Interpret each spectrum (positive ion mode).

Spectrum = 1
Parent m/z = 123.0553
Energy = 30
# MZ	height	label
78.0344	1	C5H4N+ (loss of CH3NO)
80.0500	14	C5H6N+ (loss of HNCO)
96.0448	4	C5H6NO+ (loss of HCN)
106.0291	1	C6H4NO+ (loss of NH3)
123.0555	100	C6H7N2O+ precursor
Assignment: Likely Nicotinamide, NC(=O)c1cccnc1 or a close isomer (C6H6N2O, [M+H]+). (p = 0.73). Retention time: 1.9 min.
Possible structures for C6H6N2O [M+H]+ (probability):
- Nicotinamide, NC(=O)c1cccnc1, p=0.45
- not listed, p=0.55

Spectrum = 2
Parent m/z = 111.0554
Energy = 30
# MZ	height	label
56.0502	1
70.0658	2
81.0453	1
82.0531	29
83.0609	44	C4H7N2+ (loss of CO)
84.0449	1
91.0063	1
94.0404	1
96.0686	1
100.0116	1
111.0556	100	C5H7N2O+ precursor
Assignment: [M+H]+ of C5H6N2O; best candidate, uncertain: Imidazole-4-acetaldehyde, O=CCc1c[nH]cn1. (p = 0.58). Retention time: 1.9 min.
Possible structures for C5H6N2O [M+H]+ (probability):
- Imidazole-4-acetaldehyde, O=CCc1c[nH]cn1, p=0.58
- not listed, p=0.42

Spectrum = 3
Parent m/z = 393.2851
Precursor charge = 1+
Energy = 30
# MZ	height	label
293.1855	1
376.2590	100	C21H34N3O3+ (loss of NH3)
Assignment: Tentative composition C21H37N4O3+. (p = 0.63). Retention time: 1.9 min.
Possible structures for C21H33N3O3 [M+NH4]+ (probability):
- CC(C)(C)C(=O)Nc1cc(NC(=O)C(C)(C)C)cc(NC(=O)C(C)(C)C)c1, p=0.45
- not listed, p=0.55

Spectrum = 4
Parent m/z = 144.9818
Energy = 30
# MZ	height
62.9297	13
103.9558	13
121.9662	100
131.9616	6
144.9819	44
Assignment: Likely inorganic or metal-containing ion. (p = 0.80). Retention time: 1.9 min.

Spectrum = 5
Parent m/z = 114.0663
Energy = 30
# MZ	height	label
69.0704	1
72.0450	2	C3H6NO+ (loss of CH2N2)
79.0548	1
86.0718	15	C3H8N3+ (loss of CO)
96.0812	1
114.0664	100	C4H8N3O+ precursor
Assignment: Tentatively Creatinine, CN1CC(=O)NC1=N or a related isomer (C4H7N3O, [M+H]+). (p = 0.53). Retention time: 1.9 min.
Possible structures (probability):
- Creatinine, CN1CC(=O)NC1=N as [M+H]+, p=0.27
- Creatine, CN(CC(=O)O)C(=N)N as [M+H-H2O]+, p=0.07
- not listed, p=0.66

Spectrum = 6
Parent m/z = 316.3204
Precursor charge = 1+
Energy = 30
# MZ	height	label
57.0705	1	C4H9+
71.0862	1	C5H11+
88.0762	2	C4H10NO+
102.0553	1
102.0916	1	C5H12NO+
106.0866	5	C4H12NO2+
124.1121	1	C8H14N+
184.1331	1
254.2843	1	C17H36N+ (loss of C2H6O2)
298.3101	2	C19H40NO+ (loss of H2O)
316.3207	100	C19H42NO2+ precursor
Assignment: Tentatively 2-[2-hydroxyethyl(pentadecyl)amino]ethanol, CCCCCCCCCCCCCCCN(CCO)CCO or a related isomer (C19H41NO2, [M+H]+). (p = 0.52). Retention time: 1.9 min.
Possible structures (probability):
- 2-[2-hydroxyethyl(pentadecyl)amino]ethanol, CCCCCCCCCCCCCCCN(CCO)CCO as [M+H]+, p=0.52
- FA 19:0, CCCCCCCCCCCCCCCCCCC(=O)O as [M+NH4]+, p=0.04
- not listed, p=0.44

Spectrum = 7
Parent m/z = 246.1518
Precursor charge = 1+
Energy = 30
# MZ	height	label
67.0549	18	C5H7+
69.0705	16	C5H9+
76.0221	15	C2H6NS+
81.0704	36	C6H9+
83.0860	11	C6H11+
87.0268	32	C4H7S+
101.0423	15	C5H9S+
105.0008	9	C3H5O2S+
123.1169	13	C9H15+
142.1590	100	C9H20N+
157.1045	10	C9H17S+ (loss of C3H7NO2)
200.1466	54	C11H22NS+ (loss of CH2O2)
229.1255	94	C12H21O2S+ (loss of NH3)
246.1520	66	C12H24NO2S+ precursor
Assignment: [M+H]+ of C12H23NO2S, probably 2-octyl-1,3-thiazolidine-4-carboxylic acid, CCCCCCCCC1NC(C(=O)O)CS1. Class: Carboxylic acids and derivatives. (p = 0.70). Retention time: 1.9 min.
Possible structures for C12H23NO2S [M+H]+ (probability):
- 2-octyl-1,3-thiazolidine-4-carboxylic acid, CCCCCCCCC1NC(C(=O)O)CS1, p=0.70
- not listed, p=0.30

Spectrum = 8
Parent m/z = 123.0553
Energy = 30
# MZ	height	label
78.0343	1	C5H4N+ (loss of CH3NO)
80.0500	14	C5H6N+ (loss of HNCO)
96.0448	4	C5H6NO+ (loss of HCN)
106.0290	2	C6H4NO+ (loss of NH3)
123.0554	100	C6H7N2O+ precursor
Assignment: Likely Nicotinamide, NC(=O)c1cccnc1 or a close isomer (C6H6N2O, [M+H]+). (p = 0.73). Retention time: 1.9 min.
Possible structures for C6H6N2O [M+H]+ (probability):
- Nicotinamide, NC(=O)c1cccnc1, p=0.45
- not listed, p=0.55

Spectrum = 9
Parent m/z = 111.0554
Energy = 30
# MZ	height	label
56.0501	1
69.0453	1
70.0657	2
81.0452	1
82.0531	27
83.0609	43	C4H7N2+ (loss of CO)
84.0449	1
91.0064	1
94.0403	1
94.0655	1
96.0686	1
111.0556	100	C5H7N2O+ precursor
Assignment: [M+H]+ of C5H6N2O; best candidate, uncertain: Imidazole-4-acetaldehyde, O=CCc1c[nH]cn1. Class: Azoles. (p = 0.58). Retention time: 1.9 min.
Possible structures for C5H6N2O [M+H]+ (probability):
- Imidazole-4-acetaldehyde, O=CCc1c[nH]cn1, p=0.58
- not listed, p=0.42

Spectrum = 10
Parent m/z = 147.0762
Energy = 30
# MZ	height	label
60.0450	4	C2H6NO+ (loss of C3H5NO2)
64.9278	13
87.0557	14	C3H7N2O+ (loss of C2H4O2)
88.0398	36	C3H6NO2+ (loss of C2H5NO)
102.0553	70	C4H8NO2+ (loss of CH3NO)
105.9539	16
123.9644	100
130.0498	12	C5H8NO3+ (loss of NH3)
133.9598	7
147.0759	6	C5H11N2O3+ precursor
Assignment: [M+H]+ of C5H10N2O3; best candidate, uncertain: Asparagine methyl ester, COC(=O)C(N)CC(N)=O. (p = 0.61). Retention time: 1.9 min.
Possible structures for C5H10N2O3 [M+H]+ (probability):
- Asparagine methyl ester, COC(=O)C(N)CC(N)=O, p=0.61
- not listed, p=0.39

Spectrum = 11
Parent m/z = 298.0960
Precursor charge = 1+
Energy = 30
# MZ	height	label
61.0113	3
87.0445	1
136.0617	100	C5H6N5+
145.0313	2
163.0420	4
218.2111	2
239.1752	1
298.0970	1	C11H16N5O3S+ precursor
Assignment: [M+H]+ of C11H15N5O3S; best candidate, uncertain: 5'-methylthioadenosine, CSCC1OC(n2cnc3c(N)ncnc32)C(O)C1O. Class: 5'-deoxyribonucleosides. (p = 0.58). Retention time: 1.9 min.
Possible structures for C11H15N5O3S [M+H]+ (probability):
- 5'-methylthioadenosine, CSCC1OC(n2cnc3c(N)ncnc32)C(O)C1O, p=0.58
- not listed, p=0.42

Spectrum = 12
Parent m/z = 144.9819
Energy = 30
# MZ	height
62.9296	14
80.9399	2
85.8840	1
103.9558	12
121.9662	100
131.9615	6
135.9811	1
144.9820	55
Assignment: Likely inorganic or metal-containing ion. (p = 0.80). Retention time: 1.9 min.

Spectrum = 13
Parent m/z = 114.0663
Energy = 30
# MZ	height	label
69.0705	1
72.0450	1	C3H6NO+ (loss of CH2N2)
72.0813	1
79.0547	1
86.0718	13	C3H8N3+ (loss of CO)
96.0811	1
104.0822	1
114.0664	100	C4H8N3O+ precursor
Assignment: Tentatively Creatinine, CN1CC(=O)NC1=N or a related isomer (C4H7N3O, [M+H]+). Class: Carboxylic acids and derivatives. (p = 0.54). Retention time: 2.0 min.
Possible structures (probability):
- Creatinine, CN1CC(=O)NC1=N as [M+H]+, p=0.27
- Creatine, CN(CC(=O)O)C(=N)N as [M+H-H2O]+, p=0.07
- not listed, p=0.66

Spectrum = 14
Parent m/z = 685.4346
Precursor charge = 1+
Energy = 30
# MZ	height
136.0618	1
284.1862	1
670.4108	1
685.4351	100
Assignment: The ion is C42H63NaO4P+. This ion alone may not settle the call. Retention time: 2.0 min.

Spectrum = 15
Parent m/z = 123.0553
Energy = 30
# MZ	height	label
78.0344	1	C5H4N+ (loss of CH3NO)
80.0500	15	C5H6N+ (loss of HNCO)
96.0448	4	C5H6NO+ (loss of HCN)
106.0290	1	C6H4NO+ (loss of NH3)
123.0555	100	C6H7N2O+ precursor
Assignment: Likely Nicotinamide, NC(=O)c1cccnc1 or a close isomer (C6H6N2O, [M+H]+). (p = 0.73). Retention time: 2.0 min.
Possible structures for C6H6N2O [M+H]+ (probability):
- Nicotinamide, NC(=O)c1cccnc1, p=0.45
- not listed, p=0.55

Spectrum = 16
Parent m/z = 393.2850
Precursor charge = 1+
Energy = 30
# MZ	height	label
293.1855	1
376.2591	100	C21H34N3O3+ (loss of NH3)
Assignment: Tentative composition C21H37N4O3+. (p = 0.63). Retention time: 2.0 min.
Possible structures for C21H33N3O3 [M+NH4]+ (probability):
- CC(C)(C)C(=O)Nc1cc(NC(=O)C(C)(C)C)cc(NC(=O)C(C)(C)C)c1, p=0.45
- not listed, p=0.55

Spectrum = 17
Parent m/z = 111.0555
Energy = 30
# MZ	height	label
56.0501	1
69.0453	1
70.0657	3
81.0452	1
82.0530	29
83.0608	44	C4H7N2+ (loss of CO)
84.0449	1
93.0452	1
94.0655	1
96.0685	2
111.0555	100	C5H7N2O+ precursor
Assignment: [M+H]+ of C5H6N2O; best candidate, uncertain: Imidazole-4-acetaldehyde, O=CCc1c[nH]cn1. (p = 0.58). Retention time: 2.0 min.
Possible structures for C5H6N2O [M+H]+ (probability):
- Imidazole-4-acetaldehyde, O=CCc1c[nH]cn1, p=0.58
- not listed, p=0.42

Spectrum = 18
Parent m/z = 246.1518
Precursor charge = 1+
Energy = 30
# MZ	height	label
67.0548	20	C5H7+
69.0705	18	C5H9+
76.0221	15	C2H6NS+
81.0704	35	C6H9+
83.0860	13	C6H11+
86.9903	9	C3H3OS+
87.0268	30	C4H7S+
101.0423	15	C5H9S+
105.0008	10	C3H5O2S+
123.1169	14	C9H15+
142.1589	100	C9H20N+
200.1465	54	C11H22NS+ (loss of CH2O2)
229.1255	94	C12H21O2S+ (loss of NH3)
246.1519	66	C12H24NO2S+ precursor
Assignment: [M+H]+ of C12H23NO2S, probably 2-octyl-1,3-thiazolidine-4-carboxylic acid, CCCCCCCCC1NC(C(=O)O)CS1. (p = 0.70). Retention time: 2.0 min.
Possible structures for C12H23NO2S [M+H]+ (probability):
- 2-octyl-1,3-thiazolidine-4-carboxylic acid, CCCCCCCCC1NC(C(=O)O)CS1, p=0.70
- not listed, p=0.30

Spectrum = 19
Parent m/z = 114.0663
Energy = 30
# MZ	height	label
69.0705	1
72.0450	2	C3H6NO+ (loss of CH2N2)
72.0814	1
79.0548	1
84.0813	1
86.0718	13	C3H8N3+ (loss of CO)
96.0812	1
104.0821	1
114.0665	100	C4H8N3O+ precursor
Assignment: Tentatively Creatinine, CN1CC(=O)NC1=N or a related isomer (C4H7N3O, [M+H]+). Class: Carboxylic acids and derivatives. (p = 0.54). Retention time: 2.0 min.
Possible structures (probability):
- Creatinine, CN1CC(=O)NC1=N as [M+H]+, p=0.27
- Creatine, CN(CC(=O)O)C(=N)N as [M+H-H2O]+, p=0.07
- not listed, p=0.66

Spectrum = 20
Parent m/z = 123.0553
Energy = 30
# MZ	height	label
78.0343	1	C5H4N+ (loss of CH3NO)
80.0500	13	C5H6N+ (loss of HNCO)
96.0448	4	C5H6NO+ (loss of HCN)
106.0291	2	C6H4NO+ (loss of NH3)
123.0555	100	C6H7N2O+ precursor
Assignment: Likely Nicotinamide, NC(=O)c1cccnc1 or a close isomer (C6H6N2O, [M+H]+). (p = 0.72). Retention time: 2.0 min.
Possible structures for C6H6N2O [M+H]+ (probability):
- Nicotinamide, NC(=O)c1cccnc1, p=0.45
- not listed, p=0.55

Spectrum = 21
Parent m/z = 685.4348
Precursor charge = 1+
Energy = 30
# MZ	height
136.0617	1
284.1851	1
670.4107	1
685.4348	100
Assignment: The ion is C42H63NaO4P+. This ion alone may not settle the call. Retention time: 2.0 min.

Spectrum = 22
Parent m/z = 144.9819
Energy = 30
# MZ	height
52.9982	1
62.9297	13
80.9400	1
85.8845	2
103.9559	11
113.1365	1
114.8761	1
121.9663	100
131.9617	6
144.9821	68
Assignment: Likely inorganic or metal-containing ion. (p = 0.80). Retention time: 2.1 min.

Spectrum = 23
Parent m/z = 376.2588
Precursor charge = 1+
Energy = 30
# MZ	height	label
57.0705	1	C4H9+ (*C(C)(C)C)
209.1283	2	C11H17N2O2+
275.1750	1	C16H23N2O2+ (*c1cc(NC(=O)C(C)(C)C)cc(NC(=O)C(C)(C)C)c1)
292.2015	3	C16H26N3O2+ (*Nc1cc(NC(=O)C(C)(C)C)cc(NC(=O)C(C)(C)C)c1)
293.1855	7	C16H25N2O3+ (loss of C5H9N)
302.1860	9	C17H24N3O2+ (loss of C4H10O)
358.2484	2	C21H32N3O2+ (loss of H2O)
376.2591	100	C21H34N3O3+ precursor
Assignment: [M+H]+ of C21H33N3O3, probably CC(C)(C)C(=O)Nc1cc(NC(=O)C(C)(C)C)cc(NC(=O)C(C)(C)C)c1. Class: Benzene and substituted derivatives. (p = 0.76). Retention time: 2.1 min.
Possible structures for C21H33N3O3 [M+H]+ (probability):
- CC(C)(C)C(=O)Nc1cc(NC(=O)C(C)(C)C)cc(NC(=O)C(C)(C)C)c1, p=0.76
- not listed, p=0.24

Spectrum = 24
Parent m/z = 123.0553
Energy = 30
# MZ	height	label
78.0342	1	C5H4N+ (loss of CH3NO)
80.0500	15	C5H6N+ (loss of HNCO)
96.0448	4	C5H6NO+ (loss of HCN)
106.0290	1	C6H4NO+ (loss of NH3)
123.0554	100	C6H7N2O+ precursor
Assignment: Likely Nicotinamide, NC(=O)c1cccnc1 or a close isomer (C6H6N2O, [M+H]+). (p = 0.72). Retention time: 2.1 min.
Possible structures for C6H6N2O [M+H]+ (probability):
- Nicotinamide, NC(=O)c1cccnc1, p=0.45
- not listed, p=0.55

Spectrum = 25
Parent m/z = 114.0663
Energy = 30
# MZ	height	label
69.0705	1
72.0450	2	C3H6NO+ (loss of CH2N2)
72.0813	1
79.0548	1
84.0812	1
86.0717	14	C3H8N3+ (loss of CO)
96.0811	1
104.0821	1
114.0664	100	C4H8N3O+ precursor
Assignment: Tentatively Creatinine, CN1CC(=O)NC1=N or a related isomer (C4H7N3O, [M+H]+). Class: Carboxylic acids and derivatives. (p = 0.54). Retention time: 2.1 min.
Possible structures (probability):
- Creatinine, CN1CC(=O)NC1=N as [M+H]+, p=0.27
- Creatine, CN(CC(=O)O)C(=N)N as [M+H-H2O]+, p=0.07
- not listed, p=0.66

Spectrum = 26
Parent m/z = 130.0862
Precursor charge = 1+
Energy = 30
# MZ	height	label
56.0501	20	C3H6N+ (loss of C3H6O2)
57.0705	81	C4H9+ (loss of C2H3NO2)
69.0704	9	C5H9+ (loss of CH3NO2)
70.0657	7	C4H8N+ (loss of C2H4O2)
74.0970	100	C4H12N+ (loss of C2O2)
84.0448	22	C4H6NO+ (loss of C2H6O)
84.0812	18	C5H10N+ (loss of CH2O2)
88.0761	10	C4H10NO+ (loss of C2H2O)
95.0859	9
100.0758	7	C5H10NO+ (loss of CH2O)
103.0547	11
112.0758	10	C6H10NO+ (loss of H2O)
112.1123	16
130.0863	100	C6H12NO2+ precursor
Assignment: Ion C6H12NO2+, likely [M+H]+ of C6H11NO2; structure open. (p = 0.90) The spectrum may be mixed. Retention time: 2.1 min.
Possible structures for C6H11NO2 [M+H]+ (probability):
- Pipecolic acid, O=C(O)C1CCCCN1, p=0.09
- N-(2-methylpropyl)-2-oxoacetamide, CC(C)CNC(=O)C=O, p=0.04
- not listed, p=0.87

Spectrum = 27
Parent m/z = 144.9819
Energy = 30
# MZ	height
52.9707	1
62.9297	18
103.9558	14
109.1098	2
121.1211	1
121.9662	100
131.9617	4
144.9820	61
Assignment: Likely inorganic or metal-containing ion. (p = 0.80). Retention time: 2.1 min.

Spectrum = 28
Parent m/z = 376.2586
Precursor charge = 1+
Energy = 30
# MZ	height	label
57.0705	1	C4H9+ (*C(C)(C)C)
209.1282	2	C11H17N2O2+
275.1751	1	C16H23N2O2+ (*c1cc(NC(=O)C(C)(C)C)cc(NC(=O)C(C)(C)C)c1)
292.2014	2	C16H26N3O2+ (*Nc1cc(NC(=O)C(C)(C)C)cc(NC(=O)C(C)(C)C)c1)
293.1854	6	C16H25N2O3+ (loss of C5H9N)
302.1858	8	C17H24N3O2+ (loss of C4H10O)
358.2483	2	C21H32N3O2+ (loss of H2O)
376.2590	100	C21H34N3O3+ precursor
Assignment: [M+H]+ of C21H33N3O3, probably CC(C)(C)C(=O)Nc1cc(NC(=O)C(C)(C)C)cc(NC(=O)C(C)(C)C)c1. (p = 0.76). Retention time: 2.1 min.
Possible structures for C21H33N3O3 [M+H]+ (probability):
- CC(C)(C)C(=O)Nc1cc(NC(=O)C(C)(C)C)cc(NC(=O)C(C)(C)C)c1, p=0.76
- not listed, p=0.24

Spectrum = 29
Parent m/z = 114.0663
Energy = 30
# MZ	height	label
69.0704	1
72.0448	1	C3H6NO+ (loss of CH2N2)
72.0813	1
79.0547	1
86.0717	13	C3H8N3+ (loss of CO)
96.0810	1
104.0822	1
114.0664	100	C4H8N3O+ precursor
Assignment: Tentatively Creatinine, CN1CC(=O)NC1=N or a related isomer (C4H7N3O, [M+H]+). Class: Carboxylic acids and derivatives. (p = 0.54). Retention time: 2.2 min.
Possible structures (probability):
- Creatinine, CN1CC(=O)NC1=N as [M+H]+, p=0.27
- Creatine, CN(CC(=O)O)C(=N)N as [M+H-H2O]+, p=0.07
- not listed, p=0.66

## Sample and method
Organism or sample type: Mus musculus
Instrument: Thermo Q Exactive HF-X Orbitrap
Sample: treatment: fasting 18 h; extract: acetonitrile/methanol/water 4/4/2; genotype: hepatic Pptc7 knockout; material: Liver; method: HILIC positive mode
Project: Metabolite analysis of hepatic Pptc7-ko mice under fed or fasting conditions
